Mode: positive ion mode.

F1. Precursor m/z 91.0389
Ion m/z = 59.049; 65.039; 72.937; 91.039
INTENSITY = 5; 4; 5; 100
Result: Ion C3H7O3+, likely [M+H]+ of C3H6O3; structure open. Retention time: 393 s. CE 60.

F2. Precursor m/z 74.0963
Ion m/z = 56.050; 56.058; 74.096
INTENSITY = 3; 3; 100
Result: Ion formula C4H12N+; adduct and structure open. This scan alone may not settle the call. Retention time: 395 s. CE 60.

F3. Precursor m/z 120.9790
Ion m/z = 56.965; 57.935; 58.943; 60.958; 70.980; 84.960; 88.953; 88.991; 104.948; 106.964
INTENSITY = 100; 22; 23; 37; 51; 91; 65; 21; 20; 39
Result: Losses from the precursor: CH4O to 88.953, C2H4O2 to 60.958. No confident formula. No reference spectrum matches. The spectrum may be mixed. Retention time: 395 s. CE 60.

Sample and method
MS platform: Thermo Q Exactive Orbitrap
Sample: run type: standard; material: cytokinins mix; method: positive mode; chromatography: Reversed phase; ACQUITY UPLC BEH C18 (100 x 2.1mm,1.7um)
Project: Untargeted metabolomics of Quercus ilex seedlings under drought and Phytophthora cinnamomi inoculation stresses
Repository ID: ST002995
